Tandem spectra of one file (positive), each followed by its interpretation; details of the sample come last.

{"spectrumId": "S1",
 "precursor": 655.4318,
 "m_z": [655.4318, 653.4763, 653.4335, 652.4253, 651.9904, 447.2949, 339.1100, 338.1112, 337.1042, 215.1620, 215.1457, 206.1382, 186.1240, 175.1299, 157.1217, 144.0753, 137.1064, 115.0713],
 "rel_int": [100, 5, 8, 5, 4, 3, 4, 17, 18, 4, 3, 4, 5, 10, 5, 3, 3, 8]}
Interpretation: Ion formula probably C36H65KNaO6+. Another ion of the same compound would help confirm this. RT = 5.8 min

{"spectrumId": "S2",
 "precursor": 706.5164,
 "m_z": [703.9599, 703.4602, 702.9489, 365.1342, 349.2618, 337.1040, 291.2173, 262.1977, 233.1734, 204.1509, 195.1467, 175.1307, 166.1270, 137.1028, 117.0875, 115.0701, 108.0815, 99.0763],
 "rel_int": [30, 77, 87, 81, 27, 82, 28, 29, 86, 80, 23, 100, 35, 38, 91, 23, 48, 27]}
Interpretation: Ion formula probably C41H73NO6P+. Another ion of the same compound would help confirm this. RT = 5.9 min

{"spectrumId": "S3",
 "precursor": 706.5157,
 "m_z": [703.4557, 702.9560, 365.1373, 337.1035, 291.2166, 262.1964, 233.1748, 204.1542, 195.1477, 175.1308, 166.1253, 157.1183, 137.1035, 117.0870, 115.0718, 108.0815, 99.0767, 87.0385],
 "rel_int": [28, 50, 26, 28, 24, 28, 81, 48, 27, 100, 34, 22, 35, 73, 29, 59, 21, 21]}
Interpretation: Low-mass fragments fit 108.0815 C7H10N+. RT = 5.9 min

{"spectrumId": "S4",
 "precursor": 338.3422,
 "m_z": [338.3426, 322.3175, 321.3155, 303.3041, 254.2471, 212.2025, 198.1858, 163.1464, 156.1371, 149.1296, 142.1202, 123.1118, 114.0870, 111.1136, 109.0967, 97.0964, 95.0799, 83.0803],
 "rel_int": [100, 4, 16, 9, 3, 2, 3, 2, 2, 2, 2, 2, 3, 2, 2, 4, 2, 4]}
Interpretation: A weak lead: FA 22:1 amide, C22H43NO, [M+H]+. A better scan would help confirm this. RT = 5.9 min.
Peaks: 156.1371 C9H18NO+; 163.1464 C12H19+; 198.1858 C12H24NO+; 254.2471 C16H32NO+ (C6H12 lost); 303.3041 C22H39+ (H2O + NH3 lost); 321.3155 C22H41O+ (NH3 lost); 338.3426 precursor

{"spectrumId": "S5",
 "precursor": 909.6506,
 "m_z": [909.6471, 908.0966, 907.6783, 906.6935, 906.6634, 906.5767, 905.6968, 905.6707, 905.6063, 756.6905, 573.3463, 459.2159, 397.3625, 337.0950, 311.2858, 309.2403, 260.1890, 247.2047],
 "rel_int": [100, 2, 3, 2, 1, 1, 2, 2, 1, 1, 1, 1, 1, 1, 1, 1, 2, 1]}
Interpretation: Ion formula probably C46H94NaO15+. Another ion of the same compound would help confirm this. RT = 5.9 min

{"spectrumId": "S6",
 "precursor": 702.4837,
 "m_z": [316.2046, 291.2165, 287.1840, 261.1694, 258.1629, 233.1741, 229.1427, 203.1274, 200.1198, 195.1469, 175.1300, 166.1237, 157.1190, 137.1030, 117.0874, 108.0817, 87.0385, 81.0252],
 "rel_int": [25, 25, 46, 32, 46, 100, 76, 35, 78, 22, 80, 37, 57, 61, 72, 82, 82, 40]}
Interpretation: Low-mass fragments fit 166.1237 C10H16NO+, 108.0817 C7H10N+. RT = 6.0 min

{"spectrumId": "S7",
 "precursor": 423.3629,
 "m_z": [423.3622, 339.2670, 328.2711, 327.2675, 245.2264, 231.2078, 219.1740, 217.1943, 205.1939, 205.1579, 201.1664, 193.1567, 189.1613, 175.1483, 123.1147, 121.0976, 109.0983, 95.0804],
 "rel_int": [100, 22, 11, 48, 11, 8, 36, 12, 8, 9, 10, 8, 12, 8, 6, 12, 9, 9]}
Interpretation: C30H47O+; most likely C30H46O as [M+H]+. No structure assigned. RT = 6.0 min.
Peaks: 123.1147 C9H15+; 175.1483 C13H19+; 189.1613 C14H21+; 193.1567 C13H21O+; 205.1579 C14H21O+; 205.1939 C15H25+; 217.1943 C16H25+; 219.1740 C15H23O+; 231.2078 C17H27+; 245.2264 C18H29+; 327.2675 C23H35O+ (C7H12 lost); 339.2670 C24H35O+ (C6H12 lost); 423.3622 precursor

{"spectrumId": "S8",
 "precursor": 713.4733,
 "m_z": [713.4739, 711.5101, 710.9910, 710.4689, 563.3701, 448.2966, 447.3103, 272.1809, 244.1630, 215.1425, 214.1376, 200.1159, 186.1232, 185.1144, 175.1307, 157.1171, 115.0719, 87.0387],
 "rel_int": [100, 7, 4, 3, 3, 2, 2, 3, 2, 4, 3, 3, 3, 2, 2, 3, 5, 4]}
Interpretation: Ion formula probably C37H71NaO9P+. Another ion of the same compound would help confirm this. RT = 6.0 min

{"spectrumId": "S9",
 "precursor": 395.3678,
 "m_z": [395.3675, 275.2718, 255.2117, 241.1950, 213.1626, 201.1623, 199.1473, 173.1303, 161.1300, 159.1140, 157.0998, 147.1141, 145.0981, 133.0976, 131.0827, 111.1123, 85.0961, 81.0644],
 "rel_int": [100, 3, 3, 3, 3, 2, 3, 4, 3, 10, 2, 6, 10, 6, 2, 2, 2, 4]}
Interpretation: Ion formula probably C29H47+. A better scan would help confirm this. RT = 6.0 min

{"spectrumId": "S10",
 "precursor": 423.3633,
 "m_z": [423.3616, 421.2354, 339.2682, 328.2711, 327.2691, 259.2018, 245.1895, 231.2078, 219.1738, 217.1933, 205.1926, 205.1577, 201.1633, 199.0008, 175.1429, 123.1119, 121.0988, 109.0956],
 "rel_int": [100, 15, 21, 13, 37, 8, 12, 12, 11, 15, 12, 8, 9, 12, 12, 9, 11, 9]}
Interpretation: C30H47O+; most likely C30H46O as [M+H]+. No structure assigned. RT = 6.0 min

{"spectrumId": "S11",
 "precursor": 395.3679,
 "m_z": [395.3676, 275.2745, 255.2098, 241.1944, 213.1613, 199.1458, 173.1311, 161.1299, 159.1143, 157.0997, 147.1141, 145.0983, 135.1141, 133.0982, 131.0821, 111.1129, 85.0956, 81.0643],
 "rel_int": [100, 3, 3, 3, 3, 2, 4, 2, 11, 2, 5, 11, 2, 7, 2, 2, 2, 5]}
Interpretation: Ion formula probably C29H47+. A better scan would help confirm this. RT = 6.0 min

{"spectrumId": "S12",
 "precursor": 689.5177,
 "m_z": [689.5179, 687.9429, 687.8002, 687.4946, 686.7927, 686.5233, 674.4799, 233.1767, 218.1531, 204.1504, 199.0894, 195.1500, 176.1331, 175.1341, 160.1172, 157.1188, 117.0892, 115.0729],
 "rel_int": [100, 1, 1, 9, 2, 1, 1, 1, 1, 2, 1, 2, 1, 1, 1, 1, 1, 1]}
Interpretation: Ion formula probably C36H74NaO10+. Another ion of the same compound would help confirm this. RT = 6.0 min

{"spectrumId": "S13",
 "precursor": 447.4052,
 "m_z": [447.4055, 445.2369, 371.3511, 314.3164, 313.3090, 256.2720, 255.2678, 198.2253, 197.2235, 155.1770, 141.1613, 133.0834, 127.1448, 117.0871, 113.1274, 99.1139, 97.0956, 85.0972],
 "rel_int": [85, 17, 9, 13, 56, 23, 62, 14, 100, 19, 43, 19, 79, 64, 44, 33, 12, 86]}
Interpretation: Ion formula probably C26H55O5+. A better scan would help confirm this. Some main peaks are unassigned, so the spectrum may be mixed. RT = 6.1 min

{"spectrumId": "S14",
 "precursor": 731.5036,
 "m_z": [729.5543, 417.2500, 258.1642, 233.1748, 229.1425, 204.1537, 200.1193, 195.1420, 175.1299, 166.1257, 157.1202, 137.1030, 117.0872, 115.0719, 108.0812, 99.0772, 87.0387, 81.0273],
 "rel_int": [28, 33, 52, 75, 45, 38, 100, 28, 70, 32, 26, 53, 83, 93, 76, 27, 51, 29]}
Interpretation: Ion formula probably C41H73NaO7P+. Another ion of the same compound would help confirm this. Some main peaks are unassigned, so the spectrum may be mixed. RT = 6.1 min

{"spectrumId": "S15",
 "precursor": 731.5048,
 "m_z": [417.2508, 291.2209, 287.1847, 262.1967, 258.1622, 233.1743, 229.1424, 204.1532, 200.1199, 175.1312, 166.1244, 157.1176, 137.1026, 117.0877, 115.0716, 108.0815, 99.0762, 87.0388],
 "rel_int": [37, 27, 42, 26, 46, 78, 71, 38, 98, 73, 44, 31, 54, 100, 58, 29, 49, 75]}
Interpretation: Ion formula probably C41H73NaO7P+. Another ion of the same compound would help confirm this. RT = 6.1 min

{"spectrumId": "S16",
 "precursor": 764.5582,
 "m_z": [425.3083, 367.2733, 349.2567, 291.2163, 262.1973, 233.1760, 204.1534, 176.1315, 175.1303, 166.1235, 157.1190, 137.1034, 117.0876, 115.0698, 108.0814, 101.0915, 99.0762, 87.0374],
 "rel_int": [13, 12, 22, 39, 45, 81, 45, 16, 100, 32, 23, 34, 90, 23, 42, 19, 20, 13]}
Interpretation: Low-mass fragments fit 166.1235 C10H16NO+, 108.0814 C7H10N+. RT = 6.2 min

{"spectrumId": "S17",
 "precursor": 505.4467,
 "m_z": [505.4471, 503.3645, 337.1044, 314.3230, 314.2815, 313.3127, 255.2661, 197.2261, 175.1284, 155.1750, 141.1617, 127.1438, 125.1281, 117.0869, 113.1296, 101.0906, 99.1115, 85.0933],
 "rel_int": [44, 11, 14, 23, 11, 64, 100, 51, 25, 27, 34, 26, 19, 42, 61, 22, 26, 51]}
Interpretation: Ion formula probably C29H61O6+. Some main peaks are unassigned, so the spectrum may be mixed. RT = 6.2 min

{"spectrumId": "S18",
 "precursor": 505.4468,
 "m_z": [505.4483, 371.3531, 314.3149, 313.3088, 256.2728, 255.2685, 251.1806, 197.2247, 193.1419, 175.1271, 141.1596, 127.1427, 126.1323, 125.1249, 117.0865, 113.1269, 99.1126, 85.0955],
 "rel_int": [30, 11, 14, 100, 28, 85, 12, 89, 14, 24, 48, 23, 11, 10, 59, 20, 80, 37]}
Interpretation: Ion formula probably C29H61O6+. RT = 6.3 min

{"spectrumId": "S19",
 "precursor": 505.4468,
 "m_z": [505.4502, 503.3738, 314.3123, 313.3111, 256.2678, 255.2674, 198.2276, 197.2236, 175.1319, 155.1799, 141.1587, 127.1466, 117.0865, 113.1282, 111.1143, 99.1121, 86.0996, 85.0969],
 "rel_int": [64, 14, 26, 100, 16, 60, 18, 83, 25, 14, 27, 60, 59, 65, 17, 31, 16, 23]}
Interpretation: Low-mass fragments fit 155.1799 C11H23+, 127.1466 C9H19+. RT = 6.3 min

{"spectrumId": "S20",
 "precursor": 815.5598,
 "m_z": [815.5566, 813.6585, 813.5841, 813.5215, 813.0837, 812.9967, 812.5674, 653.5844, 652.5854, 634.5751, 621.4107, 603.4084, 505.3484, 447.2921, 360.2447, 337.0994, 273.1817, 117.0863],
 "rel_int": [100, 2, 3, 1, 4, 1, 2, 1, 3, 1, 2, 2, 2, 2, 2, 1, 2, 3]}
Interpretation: Ion formula probably C46H81NaO8P+. Another ion of the same compound would help confirm this. RT = 6.3 min

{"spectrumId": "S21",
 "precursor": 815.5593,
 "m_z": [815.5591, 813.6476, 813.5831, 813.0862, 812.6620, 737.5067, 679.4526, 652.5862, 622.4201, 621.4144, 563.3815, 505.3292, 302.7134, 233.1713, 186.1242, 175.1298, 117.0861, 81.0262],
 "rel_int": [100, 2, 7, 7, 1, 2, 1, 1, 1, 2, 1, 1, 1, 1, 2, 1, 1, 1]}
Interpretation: Ion formula probably C46H81NaO8P+. Another ion of the same compound would help confirm this. RT = 6.3 min

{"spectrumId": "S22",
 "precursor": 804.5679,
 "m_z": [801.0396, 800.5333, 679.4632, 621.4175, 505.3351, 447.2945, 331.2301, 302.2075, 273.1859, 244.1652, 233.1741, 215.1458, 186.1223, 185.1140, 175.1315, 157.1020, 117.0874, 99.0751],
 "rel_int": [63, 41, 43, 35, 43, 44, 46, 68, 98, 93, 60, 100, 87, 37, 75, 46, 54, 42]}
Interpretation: Ion formula probably C45H79N3O7P+. Another ion of the same compound would help confirm this. RT = 6.3 min.
Peaks: 157.1020 C12H13+; 175.1315 C9H19O3+; 186.1223 C8H16N3O2+; 233.1741 C12H25O4+; 244.1652 C11H22N3O3+; 273.1859 C18H25O2+; 447.2945 C22H44N2O5P+; 505.3351 C25H50N2O6P+; 679.4632 C39H68O7P+

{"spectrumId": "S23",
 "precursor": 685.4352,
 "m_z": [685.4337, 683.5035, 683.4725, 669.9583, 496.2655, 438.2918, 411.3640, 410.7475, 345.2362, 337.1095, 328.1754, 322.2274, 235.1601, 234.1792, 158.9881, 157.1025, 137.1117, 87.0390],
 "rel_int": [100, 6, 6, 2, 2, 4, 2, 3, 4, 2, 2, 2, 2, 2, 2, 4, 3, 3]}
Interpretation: Composition C42H63NaO4P+; not identified further. Another ion of the same compound would help confirm this. RT = 6.3 min

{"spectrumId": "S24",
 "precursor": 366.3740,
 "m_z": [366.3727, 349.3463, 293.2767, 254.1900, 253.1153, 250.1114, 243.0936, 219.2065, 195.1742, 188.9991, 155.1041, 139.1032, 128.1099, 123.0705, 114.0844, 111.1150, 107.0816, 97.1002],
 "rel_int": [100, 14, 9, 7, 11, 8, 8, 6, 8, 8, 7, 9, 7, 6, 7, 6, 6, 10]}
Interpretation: Ion formula probably C24H48NO+. RT = 6.4 min

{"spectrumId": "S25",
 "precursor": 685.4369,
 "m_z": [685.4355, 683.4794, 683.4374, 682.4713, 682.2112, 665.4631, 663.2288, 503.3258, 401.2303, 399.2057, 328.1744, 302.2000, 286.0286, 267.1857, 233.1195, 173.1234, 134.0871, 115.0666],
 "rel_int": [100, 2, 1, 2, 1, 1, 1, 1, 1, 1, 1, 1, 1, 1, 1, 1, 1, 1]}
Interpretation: Composition C42H63NaO4P+; not identified further. Another ion of the same compound would help confirm this. RT = 6.4 min

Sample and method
Organism or sample type: Homo sapiens
Acquired on: maXis
Clinical group: healthy
Material: skin
Dataset: DrugMetabolism
Tags: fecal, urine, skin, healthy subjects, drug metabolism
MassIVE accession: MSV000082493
